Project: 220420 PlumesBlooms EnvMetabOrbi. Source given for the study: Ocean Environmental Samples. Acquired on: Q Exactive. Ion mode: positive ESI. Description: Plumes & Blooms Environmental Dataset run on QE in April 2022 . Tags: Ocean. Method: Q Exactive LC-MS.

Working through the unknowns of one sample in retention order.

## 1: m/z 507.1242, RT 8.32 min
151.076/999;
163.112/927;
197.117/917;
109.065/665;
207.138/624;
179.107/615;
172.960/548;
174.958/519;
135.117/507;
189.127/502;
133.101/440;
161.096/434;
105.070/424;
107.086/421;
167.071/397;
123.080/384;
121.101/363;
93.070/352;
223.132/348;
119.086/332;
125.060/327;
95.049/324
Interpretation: Low-mass fragments fit 167.071 C9H11O3+, 163.112 C11H15O+, 151.076 C9H11O2+, 135.117 C10H15+, 133.101 C10H13+, 125.060 C7H9O2+, 123.080 C8H11O+, 121.101 C9H13+, 119.086 C9H11+, 109.065 C7H9O+, 107.086 C8H11+, 105.070 C8H9+, 95.049 C6H7O+, 93.070 C7H9+.

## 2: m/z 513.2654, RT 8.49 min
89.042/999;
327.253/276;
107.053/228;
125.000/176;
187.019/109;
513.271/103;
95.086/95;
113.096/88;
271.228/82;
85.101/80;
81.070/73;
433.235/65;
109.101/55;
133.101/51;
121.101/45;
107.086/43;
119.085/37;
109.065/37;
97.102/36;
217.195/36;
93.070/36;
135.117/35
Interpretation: Low-mass fragments fit 133.101 C10H13+, 113.096 C7H13O+, 109.101 C8H13+, 95.086 C7H11+, 85.101 C6H13+, 81.070 C6H9+.

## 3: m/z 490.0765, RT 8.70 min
490.077/999 [C25H21BrN3O3+ precursor];
278.129/818 [C17H16N3O+];
184.960/444 [C7H6BrO+];
107.086/240 [C8H11+];
109.065/220 [C7H9O+];
200.083/214 [C11H10N3O+];
95.049/191 [C6H7O+];
413.116/186;
125.096/178 [C8H13O+];
95.086/176 [C7H11+];
261.103/175 [C17H13N2O+];
161.097/172 [C11H13O+];
119.086/165 [C9H11+];
109.101/163 [C8H13+];
83.049/152 [C5H7O+];
81.070/147 [C6H9+];
145.101/140 [C11H13+];
135.080/139 [C9H11O+];
133.101/139 [C10H13+];
159.117/137 [C12H15+];
151.075/134 [C9H11O2+];
93.070/130 [C7H9+]
Interpretation: Ion C25H21BrN3O3+, likely [M+H]+ of C25H20BrN3O3; structure open. A better scan would help confirm this. (p = 0.86)

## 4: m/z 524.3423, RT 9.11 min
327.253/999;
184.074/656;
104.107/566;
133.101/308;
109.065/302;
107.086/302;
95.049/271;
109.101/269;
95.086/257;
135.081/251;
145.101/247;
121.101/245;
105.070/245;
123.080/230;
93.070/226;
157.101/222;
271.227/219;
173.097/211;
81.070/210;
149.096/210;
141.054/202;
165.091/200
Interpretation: Low-mass fragments fit 157.101 C12H13+, 149.096 C10H13O+, 145.101 C11H13+, 141.054 C7H9O3+, 135.081 C9H11O+, 133.101 C10H13+, 123.080 C8H11O+, 121.101 C9H13+, 109.101 C8H13+, 109.065 C7H9O+, 107.086 C8H11+, 105.070 C8H9+, 104.107 C5H14NO+, 95.086 C7H11+, 95.049 C6H7O+, 93.070 C7H9+, 81.070 C6H9+.

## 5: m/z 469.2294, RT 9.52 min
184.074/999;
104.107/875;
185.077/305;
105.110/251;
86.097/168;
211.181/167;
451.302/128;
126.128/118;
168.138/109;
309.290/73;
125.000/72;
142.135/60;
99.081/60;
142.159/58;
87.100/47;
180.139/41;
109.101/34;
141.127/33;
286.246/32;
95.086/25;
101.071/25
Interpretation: Tentative formulas, best first: C21H33N4O8+ (score 0.09, explains 75%). Low-mass fragments fit 168.138 C10H18NO+, 142.159 C9H20N+, 126.128 C8H16N+, 104.107 C5H14NO+, 99.081 C6H11O+, 86.097 C5H12N+.

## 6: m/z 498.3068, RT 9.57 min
445.258/999 [C26H37O6+ (2 H2O + NH3 lost)];
463.275/626;
107.086/606 [C8H11+];
119.086/592 [C9H11+];
95.086/575 [C7H11+];
135.081/504 [C9H11O+];
149.096/499 [C10H13O+];
209.154/495 [C13H21O2+];
121.101/494 [C9H13+];
427.250/490 [C26H35O5+ (H9NO3 lost)];
109.101/470 [C8H13+];
95.049/469 [C6H7O+];
155.107/450 [C9H15O2+];
109.065/446 [C7H9O+];
133.101/444 [C10H13+];
145.101/441 [C11H13+];
93.070/415 [C7H9+];
123.081/409 [C8H11O+];
413.236/399;
141.055/396 [C7H9O3+];
81.070/379 [C6H9+];
97.065/365 [C6H9O+]
Interpretation: Best ion formula, uncertain: C26H44NO8+. (p = 0.59)

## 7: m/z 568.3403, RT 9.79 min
184.074/999 [C5H15NO4P+];
427.144/450;
309.242/191 [C19H33O3+];
95.086/128 [C7H11+];
86.097/108 [C5H12N+];
109.101/97 [C8H13+];
81.070/96 [C6H9+];
119.086/82 [C9H11+];
107.086/81 [C8H11+];
133.101/76 [C10H13+];
121.101/72 [C9H13+];
93.070/70 [C7H9+];
235.206/65 [C16H27O+];
125.000/62 [C2H6O4P+];
135.117/61 [C10H15+];
105.070/60 [C8H9+];
161.096/58 [C11H13O+];
95.049/57 [C6H7O+];
97.065/56 [C6H9O+];
135.080/55 [C9H11O+];
123.081/55 [C8H11O+];
155.107/52 [C9H15O2+]
Interpretation: A weak lead: LPC 22:6, C30H50NO7P, [M+H]+. (p = 0.57)

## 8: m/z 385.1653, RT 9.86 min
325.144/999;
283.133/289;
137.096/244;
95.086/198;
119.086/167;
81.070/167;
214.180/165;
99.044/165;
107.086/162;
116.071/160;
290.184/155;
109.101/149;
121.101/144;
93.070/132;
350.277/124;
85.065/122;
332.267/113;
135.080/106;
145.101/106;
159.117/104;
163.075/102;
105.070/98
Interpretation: Neutral losses: C2H4O2 to 325.144. Low-mass fragments fit 159.117 C12H15+, 145.101 C11H13+, 137.096 C9H13O+, 135.080 C9H11O+, 121.101 C9H13+, 119.086 C9H11+, 116.071 C5H10NO2+, 109.101 C8H13+, 107.086 C8H11+, 105.070 C8H9+, 99.044 C5H7O2+, 95.086 C7H11+, 93.070 C7H9+, 85.065 C5H9O+, 81.070 C6H9+.

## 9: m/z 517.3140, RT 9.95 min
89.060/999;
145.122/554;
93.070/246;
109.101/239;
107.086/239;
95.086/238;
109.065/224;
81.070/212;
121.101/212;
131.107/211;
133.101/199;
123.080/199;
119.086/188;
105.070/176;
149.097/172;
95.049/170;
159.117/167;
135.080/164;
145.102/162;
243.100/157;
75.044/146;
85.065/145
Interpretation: Tentative formulas, best first: C28H46NaO7+ (score 0.25, explains 92%). Low-mass fragments fit 159.117 C12H15+, 149.097 C10H13O+, 145.122 C8H17O2+, 135.080 C9H11O+, 133.101 C10H13+, 131.107 C7H15O2+, 123.080 C8H11O+, 121.101 C9H13+, 119.086 C9H11+, 109.101 C8H13+, 109.065 C7H9O+, 107.086 C8H11+, 105.070 C8H9+, 95.086 C7H11+, 95.049 C6H7O+, 93.070 C7H9+, 89.060 C4H9O2+, 85.065 C5H9O+, 81.070 C6H9+, 75.044 C3H7O2+.

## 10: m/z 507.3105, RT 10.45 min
165.091/999 [C10H13O2+];
137.060/180 [C8H9O2+];
324.326/174;
313.180/69 [C20H25O3+];
81.070/31;
235.133/28;
109.065/27;
119.086/25;
121.101/23
Interpretation: Best ion formula, uncertain: C32H43O5+. (p = 0.55)

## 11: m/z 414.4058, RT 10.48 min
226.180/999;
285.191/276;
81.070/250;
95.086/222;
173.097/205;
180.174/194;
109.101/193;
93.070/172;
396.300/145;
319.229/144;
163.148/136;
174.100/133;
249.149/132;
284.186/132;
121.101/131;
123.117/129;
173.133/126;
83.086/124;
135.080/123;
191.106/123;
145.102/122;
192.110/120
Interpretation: Tentative formulas, best first: C24H52N3O2+ (score 0.14, explains 72%). Low-mass fragments fit 173.133 C13H17+, 163.148 C12H19+, 145.102 C11H13+, 135.080 C9H11O+, 123.117 C9H15+, 121.101 C9H13+, 109.101 C8H13+, 95.086 C7H11+, 93.070 C7H9+, 83.086 C6H11+, 81.070 C6H9+.

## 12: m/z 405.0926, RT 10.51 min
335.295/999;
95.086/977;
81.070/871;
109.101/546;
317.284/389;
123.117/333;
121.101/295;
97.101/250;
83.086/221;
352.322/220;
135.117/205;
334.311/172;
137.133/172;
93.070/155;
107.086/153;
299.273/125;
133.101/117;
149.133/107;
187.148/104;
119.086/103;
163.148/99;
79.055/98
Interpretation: Low-mass fragments fit 163.148 C12H19+, 149.133 C11H17+, 137.133 C10H17+, 135.117 C10H15+, 133.101 C10H13+, 123.117 C9H15+, 121.101 C9H13+, 119.086 C9H11+, 109.101 C8H13+, 107.086 C8H11+, 97.101 C7H13+, 95.086 C7H11+, 93.070 C7H9+, 83.086 C6H11+, 81.070 C6H9+, 79.055 C6H7+.

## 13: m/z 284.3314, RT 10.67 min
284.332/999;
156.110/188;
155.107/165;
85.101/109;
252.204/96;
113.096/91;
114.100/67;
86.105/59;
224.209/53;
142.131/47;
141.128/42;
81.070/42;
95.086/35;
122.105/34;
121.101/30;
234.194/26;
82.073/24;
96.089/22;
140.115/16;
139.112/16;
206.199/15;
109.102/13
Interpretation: Low-mass fragments fit 85.101 C6H13+, 81.070 C6H9+.

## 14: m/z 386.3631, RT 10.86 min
337.238/999;
368.353/816 [C23H46NO2+ (H2O lost)];
336.326/656 [C22H42NO+ (CH6O2 lost)];
83.086/503 [C6H11+];
305.211/437;
97.101/387 [C7H13+];
319.300/363 [C22H39O+ (CH9NO2 lost)];
95.086/310 [C7H11+];
81.070/302 [C6H9+];
121.101/231 [C9H13+];
109.101/193 [C8H13+];
111.081/169 [C7H11O+];
125.097/158 [C8H13O+];
93.070/158 [C7H9+];
123.117/157 [C9H15+];
111.117/152 [C8H15+];
107.086/149 [C8H11+];
133.101/145 [C10H13+];
337.157/135;
301.290/132 [C22H37+ (CH11NO3 lost)];
354.336/125 [C22H44NO2+ (CH4O lost)];
119.086/121 [C9H11+]
Interpretation: Ion C23H48NO3+, likely [M+H]+ of C23H47NO3; structure open. Likely class: Fatty Acyls. (p = 0.83)
